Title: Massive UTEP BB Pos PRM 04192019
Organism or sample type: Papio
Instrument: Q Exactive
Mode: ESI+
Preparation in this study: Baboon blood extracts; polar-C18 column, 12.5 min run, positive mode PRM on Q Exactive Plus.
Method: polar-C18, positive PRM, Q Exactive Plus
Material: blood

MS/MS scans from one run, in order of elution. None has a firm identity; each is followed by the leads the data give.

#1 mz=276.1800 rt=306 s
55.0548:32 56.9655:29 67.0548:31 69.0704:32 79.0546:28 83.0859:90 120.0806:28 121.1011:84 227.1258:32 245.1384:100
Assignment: Ion formula C13H26NO5+; adduct and structure open. A better scan would help confirm this.
Annotated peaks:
- 245.1384: C12H21O5+ loss of CH5N
- 121.1011: C9H13+ loss of C4H13NO5
- 83.0859: C6H11+ loss of C7H15NO5
- 79.0546: C6H7+ loss of C7H19NO5
- 69.0704: C5H9+
- 67.0548: C5H7+
- 55.0548: C4H7+

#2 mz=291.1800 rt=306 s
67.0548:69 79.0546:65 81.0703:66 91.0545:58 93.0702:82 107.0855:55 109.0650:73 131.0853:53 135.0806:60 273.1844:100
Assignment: Ion formula probably C14H27O6+.
Annotated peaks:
- 135.0806: C9H11O+ loss of C5H16O5
- 131.0853: C10H11+ loss of C4H16O6
- 109.0650: C7H9O+ loss of C7H18O5
- 107.0855: C8H11+ loss of C6H16O6
- 93.0702: C7H9+ loss of C7H18O6
- 91.0545: C7H7+
- 81.0703: C6H9+
- 79.0546: C6H7+
- 67.0548: C5H7+

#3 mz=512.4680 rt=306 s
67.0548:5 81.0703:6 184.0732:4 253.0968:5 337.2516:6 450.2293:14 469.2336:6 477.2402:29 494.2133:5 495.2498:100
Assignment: By mass alone: 81.0703 C6H9+, 67.0548 C5H7+. Formula: undetermined. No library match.

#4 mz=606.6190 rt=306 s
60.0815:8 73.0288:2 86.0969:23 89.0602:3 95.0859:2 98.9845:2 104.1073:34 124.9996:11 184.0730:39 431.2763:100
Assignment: By mass alone: 104.1073 C5H14NO+, 86.0969 C5H12N+, 60.0815 C3H10N+. Commonly read as 104.1073 (choline), though other structures fit. Formula: undetermined. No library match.

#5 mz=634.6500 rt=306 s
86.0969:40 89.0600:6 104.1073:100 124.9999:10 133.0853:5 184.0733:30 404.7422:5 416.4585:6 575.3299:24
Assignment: By mass alone: 104.1073 C5H14NO+, 89.0600 C4H9O2+, 86.0969 C5H12N+. Commonly read as 104.1073 (choline), though other structures fit. Formula: undetermined. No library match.

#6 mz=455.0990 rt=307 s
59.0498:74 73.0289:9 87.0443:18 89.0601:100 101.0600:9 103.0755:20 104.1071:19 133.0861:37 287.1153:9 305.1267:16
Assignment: By mass alone: 104.1071 C5H14NO+, 89.0601 C4H9O2+, 87.0443 C4H7O2+, 73.0289 C3H5O2+, 59.0498 C3H7O+. Commonly read as 104.1071 (choline), 89.0601 (polyethylene glycol unit), though other structures fit. Formula: undetermined. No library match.

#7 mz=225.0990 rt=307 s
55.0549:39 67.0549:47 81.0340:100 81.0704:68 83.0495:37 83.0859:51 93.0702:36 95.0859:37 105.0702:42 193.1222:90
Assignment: By mass alone: 105.0702 C8H9+, 95.0859 C7H11+, 93.0702 C7H9+, 83.0859 C6H11+, 81.0704 C6H9+, 67.0549 C5H7+, 55.0549 C4H7+. Formula: undetermined. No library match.

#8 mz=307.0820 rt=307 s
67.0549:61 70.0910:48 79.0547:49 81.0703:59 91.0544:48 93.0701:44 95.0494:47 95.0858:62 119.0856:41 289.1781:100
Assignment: By mass alone: 119.0856 C9H11+, 95.0858 C7H11+, 93.0701 C7H9+, 91.0544 C7H7+, 81.0703 C6H9+, 79.0547 C6H7+, 67.0549 C5H7+. Commonly read as 91.0544 (benzyl or tropylium), though other structures fit. Formula: undetermined. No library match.

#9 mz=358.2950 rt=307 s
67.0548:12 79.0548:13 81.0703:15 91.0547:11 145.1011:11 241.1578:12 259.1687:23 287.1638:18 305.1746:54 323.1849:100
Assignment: Ion formula probably C20H40NO4+. A better scan would help confirm this. Some main peaks are unassigned, so the spectrum may be mixed.

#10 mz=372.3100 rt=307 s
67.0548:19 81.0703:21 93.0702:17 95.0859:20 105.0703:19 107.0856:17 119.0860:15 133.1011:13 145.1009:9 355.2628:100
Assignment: Ion formula C21H42NO4+; adduct and structure open. A better scan would help confirm this.
Annotated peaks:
- 145.1009: C11H13+
- 133.1011: C10H13+
- 119.0860: C9H11+
- 107.0856: C8H11+
- 105.0703: C8H9+
- 95.0859: C7H11+
- 93.0702: C7H9+
- 81.0703: C6H9+
- 67.0548: C5H7+
Possible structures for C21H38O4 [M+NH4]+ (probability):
- Rioprostil, CCCCC(C)(O)CC=CC1C(O)CC(=O)C1CCCCCCCO 11%
- not listed 89%

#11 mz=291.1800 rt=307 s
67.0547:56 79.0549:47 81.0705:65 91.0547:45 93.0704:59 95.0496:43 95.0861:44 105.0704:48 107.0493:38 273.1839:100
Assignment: C14H27O6+; most likely C14H26O6 as [M+H]+. No structure assigned. A better scan would help confirm this.
Annotated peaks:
- 107.0493: C7H7O+ loss of C7H20O5
- 105.0704: C8H9+ loss of C6H18O6
- 95.0861: C7H11+ loss of C7H16O6
- 95.0496: C6H7O+ loss of C8H20O5
- 93.0704: C7H9+ loss of C7H18O6
- 91.0547: C7H7+
- 81.0705: C6H9+
- 79.0549: C6H7+
- 67.0547: C5H7+
Possible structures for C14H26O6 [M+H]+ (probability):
- 6-[2-(2-butoxyethoxy)ethoxy]-6-oxohexanoic acid, CCCCOCCOCCOC(=O)CCCCC(=O)O 42%
- not listed 58%

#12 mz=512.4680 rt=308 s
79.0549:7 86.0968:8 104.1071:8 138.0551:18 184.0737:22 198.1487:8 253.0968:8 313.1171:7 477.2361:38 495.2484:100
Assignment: By mass alone: 104.1071 C5H14NO+, 86.0968 C5H12N+, 79.0549 C6H7+. Formula: undetermined. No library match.

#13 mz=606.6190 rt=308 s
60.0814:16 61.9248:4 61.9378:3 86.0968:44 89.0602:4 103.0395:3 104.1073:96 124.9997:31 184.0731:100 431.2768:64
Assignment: By mass alone: 104.1073 C5H14NO+, 86.0968 C5H12N+, 60.0814 C3H10N+. Commonly read as 104.1073 (choline), though other structures fit. Formula: undetermined. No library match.

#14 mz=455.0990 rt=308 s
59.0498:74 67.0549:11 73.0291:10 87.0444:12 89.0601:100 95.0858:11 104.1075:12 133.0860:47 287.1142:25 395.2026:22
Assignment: By mass alone: 104.1075 C5H14NO+, 95.0858 C7H11+, 89.0601 C4H9O2+, 87.0444 C4H7O2+, 73.0291 C3H5O2+, 67.0549 C5H7+, 59.0498 C3H7O+. Commonly read as 89.0601 (polyethylene glycol unit), though other structures fit. Formula: undetermined. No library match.

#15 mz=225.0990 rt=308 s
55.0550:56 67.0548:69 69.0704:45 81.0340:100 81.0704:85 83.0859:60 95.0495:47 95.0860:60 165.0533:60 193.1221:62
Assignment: By mass alone: 95.0860 C7H11+, 83.0859 C6H11+, 81.0704 C6H9+, 69.0704 C5H9+, 67.0548 C5H7+, 55.0550 C4H7+. Candidate ion formulas, none certain: C9H13N4O3+ 0.28. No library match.

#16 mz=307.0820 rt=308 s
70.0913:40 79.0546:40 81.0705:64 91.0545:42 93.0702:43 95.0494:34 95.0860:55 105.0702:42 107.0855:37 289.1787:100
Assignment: Ion formula probably C15H15O7+. This spectrum alone may not be enough to confirm it.
Annotated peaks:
- 107.0855: C8H11+ loss of C7H4O7
- 105.0702: C8H9+
- 95.0860: C7H11+
- 95.0494: C6H7O+
- 93.0702: C7H9+
- 91.0545: C7H7+
- 81.0705: C6H9+
- 79.0546: C6H7+

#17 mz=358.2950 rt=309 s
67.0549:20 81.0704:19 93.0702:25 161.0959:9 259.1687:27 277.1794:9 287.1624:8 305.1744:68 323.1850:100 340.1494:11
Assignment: Ion formula probably C20H40NO4+. A better scan would help confirm this. Some main peaks are unassigned, so the spectrum may be mixed.

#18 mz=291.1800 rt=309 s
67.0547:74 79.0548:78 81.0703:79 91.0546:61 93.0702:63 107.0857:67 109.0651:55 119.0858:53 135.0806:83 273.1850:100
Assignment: Ion formula probably C14H27O6+.
Annotated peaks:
- 135.0806: C9H11O+ loss of C5H16O5
- 119.0858: C9H11+ loss of C5H16O6
- 109.0651: C7H9O+ loss of C7H18O5
- 107.0857: C8H11+ loss of C6H16O6
- 93.0702: C7H9+ loss of C7H18O6
- 91.0546: C7H7+
- 81.0703: C6H9+
- 79.0548: C6H7+
- 67.0547: C5H7+

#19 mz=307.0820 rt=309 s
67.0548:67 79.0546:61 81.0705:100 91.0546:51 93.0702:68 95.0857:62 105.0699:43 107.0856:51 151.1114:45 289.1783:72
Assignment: Ion formula probably C16H11N4O3+. This spectrum alone may not be enough to confirm it.

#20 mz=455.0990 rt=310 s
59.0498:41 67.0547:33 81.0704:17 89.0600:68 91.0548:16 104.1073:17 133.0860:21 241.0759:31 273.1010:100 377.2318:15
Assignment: By mass alone: 104.1073 C5H14NO+, 91.0548 C7H7+, 89.0600 C4H9O2+, 81.0704 C6H9+, 67.0547 C5H7+, 59.0498 C3H7O+. Commonly read as 104.1073 (choline), 91.0548 (benzyl or tropylium), 89.0600 (polyethylene glycol unit), though other structures fit. Formula: undetermined. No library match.

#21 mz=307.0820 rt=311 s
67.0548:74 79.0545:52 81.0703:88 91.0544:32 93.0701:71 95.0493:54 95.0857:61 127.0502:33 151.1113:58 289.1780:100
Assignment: Ion formula probably C16H11N4O3+. This spectrum alone may not be enough to confirm it.

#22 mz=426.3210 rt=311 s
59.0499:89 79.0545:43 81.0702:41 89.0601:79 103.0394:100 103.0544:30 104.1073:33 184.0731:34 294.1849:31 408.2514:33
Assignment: Candidate ion formulas, none certain: C24H44NO5+ 0.62. Under C24H44NO5+: fragment formulas: 103.0544 C8H7+, 103.0394 C4H7O3+, 81.0702 C6H9+, 79.0545 C6H7+, 59.0499 C3H7O+. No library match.

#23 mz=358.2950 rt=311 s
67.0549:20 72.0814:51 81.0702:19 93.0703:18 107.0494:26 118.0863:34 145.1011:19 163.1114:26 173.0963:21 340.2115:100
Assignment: Ion formula C20H40NO4+; adduct and structure open. A better scan would help confirm this.
Annotated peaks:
- 173.0963: C12H13O+ loss of C8H27NO3
- 163.1114: C11H15O+ loss of C9H25NO3
- 145.1011: C11H13+
- 118.0863: C5H12NO2+
- 107.0494: C7H7O+
- 93.0703: C7H9+
- 81.0702: C6H9+
- 72.0814: C4H10N+
- 67.0549: C5H7+

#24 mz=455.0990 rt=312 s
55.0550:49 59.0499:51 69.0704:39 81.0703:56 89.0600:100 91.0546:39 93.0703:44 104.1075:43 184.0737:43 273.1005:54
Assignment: By mass alone: 104.1075 C5H14NO+, 93.0703 C7H9+, 91.0546 C7H7+, 89.0600 C4H9O2+, 81.0703 C6H9+, 69.0704 C5H9+, 59.0499 C3H7O+, 55.0550 C4H7+. Commonly read as 104.1075 (choline), 91.0546 (benzyl or tropylium), 89.0600 (polyethylene glycol unit), though other structures fit. Formula: undetermined. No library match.

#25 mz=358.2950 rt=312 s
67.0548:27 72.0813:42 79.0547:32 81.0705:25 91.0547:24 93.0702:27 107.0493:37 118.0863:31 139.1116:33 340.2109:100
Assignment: Ion formula C20H40NO4+; adduct and structure open. A better scan would help confirm this.
Annotated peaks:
- 139.1116: C9H15O+
- 118.0863: C5H12NO2+
- 107.0493: C7H7O+
- 93.0702: C7H9+
- 91.0547: C7H7+
- 81.0705: C6H9+
- 79.0547: C6H7+
- 72.0813: C4H10N+
- 67.0548: C5H7+

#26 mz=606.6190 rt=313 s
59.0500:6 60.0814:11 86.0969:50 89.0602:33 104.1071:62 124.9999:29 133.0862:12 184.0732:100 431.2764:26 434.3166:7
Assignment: By mass alone: 104.1071 C5H14NO+, 89.0602 C4H9O2+, 86.0969 C5H12N+, 60.0814 C3H10N+, 59.0500 C3H7O+. Commonly read as 104.1071 (choline), 89.0602 (polyethylene glycol unit), though other structures fit. Formula: undetermined. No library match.

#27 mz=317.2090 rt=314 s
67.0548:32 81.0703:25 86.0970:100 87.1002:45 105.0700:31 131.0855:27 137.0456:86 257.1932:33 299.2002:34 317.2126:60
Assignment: Losses from the precursor: H2O to 299.2002. By mass alone: 105.0700 C8H9+, 86.0970 C5H12N+, 81.0703 C6H9+, 67.0548 C5H7+. Commonly read as 86.0970 (leucine or isoleucine immonium), though other structures fit. Formula: undetermined. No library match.

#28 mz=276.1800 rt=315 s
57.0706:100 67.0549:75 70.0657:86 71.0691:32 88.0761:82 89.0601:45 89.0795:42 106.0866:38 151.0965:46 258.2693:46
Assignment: Ion formula C13H26NO5+; adduct and structure open. A better scan would help confirm this.
Annotated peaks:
- 151.0965: C6H15O4+ loss of C7H11NO
- 106.0866: C4H12NO2+ loss of C9H14O3
- 89.0601: C4H9O2+ loss of C9H17NO3
- 88.0761: C4H10NO+ loss of C9H16O4
- 70.0657: C4H8N+
- 67.0549: C5H7+
- 57.0706: C4H9+

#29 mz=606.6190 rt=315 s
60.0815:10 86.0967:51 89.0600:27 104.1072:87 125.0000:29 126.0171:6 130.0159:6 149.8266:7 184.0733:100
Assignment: By mass alone: 104.1072 C5H14NO+, 89.0600 C4H9O2+, 86.0967 C5H12N+, 60.0815 C3H10N+. Commonly read as 104.1072 (choline), 89.0600 (polyethylene glycol unit), though other structures fit. Formula: undetermined. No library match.

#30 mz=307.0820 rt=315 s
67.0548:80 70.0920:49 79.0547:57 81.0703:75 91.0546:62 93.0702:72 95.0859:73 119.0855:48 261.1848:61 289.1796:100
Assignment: Ion formula probably C15H15O7+. This spectrum alone may not be enough to confirm it.
Annotated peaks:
- 119.0855: C9H11+ loss of C6H4O7
- 95.0859: C7H11+
- 93.0702: C7H9+
- 91.0546: C7H7+
- 81.0703: C6H9+
- 79.0547: C6H7+
- 67.0548: C5H7+

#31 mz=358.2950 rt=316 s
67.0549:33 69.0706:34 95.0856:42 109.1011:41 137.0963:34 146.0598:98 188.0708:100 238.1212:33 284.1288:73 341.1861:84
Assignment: Ion formula C20H40NO4+; adduct and structure open. A better scan would help confirm this.

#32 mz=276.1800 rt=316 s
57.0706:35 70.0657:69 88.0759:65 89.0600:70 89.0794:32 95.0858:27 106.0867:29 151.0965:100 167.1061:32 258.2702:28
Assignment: Ion formula probably C13H26NO5+. A better scan would help confirm this.
Annotated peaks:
- 167.1061: C10H15O2+ loss of C3H11NO3
- 151.0965: C6H15O4+ loss of C7H11NO
- 106.0867: C4H12NO2+ loss of C9H14O3
- 95.0858: C7H11+ loss of C6H15NO5
- 89.0600: C4H9O2+ loss of C9H17NO3
- 88.0759: C4H10NO+ loss of C9H16O4
- 70.0657: C4H8N+
- 57.0706: C4H9+

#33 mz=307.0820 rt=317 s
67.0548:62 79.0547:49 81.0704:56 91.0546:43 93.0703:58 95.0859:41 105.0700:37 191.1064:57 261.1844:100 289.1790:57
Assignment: By mass alone: 105.0700 C8H9+, 95.0859 C7H11+, 93.0703 C7H9+, 91.0546 C7H7+, 81.0704 C6H9+, 79.0547 C6H7+, 67.0548 C5H7+. Commonly read as 91.0546 (benzyl or tropylium), though other structures fit. Formula: undetermined. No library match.

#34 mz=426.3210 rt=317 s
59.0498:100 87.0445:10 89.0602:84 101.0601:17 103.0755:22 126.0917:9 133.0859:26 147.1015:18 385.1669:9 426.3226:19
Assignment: Ion formula probably C24H44NO5+.
Annotated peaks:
- 426.3226: C24H44NO5+ precursor
- 147.1015: C7H15O3+
- 126.0917: C7H12NO+
- 103.0755: C5H11O2+
- 101.0601: C5H9O2+
- 87.0445: C4H7O2+
- 59.0498: C3H7O+
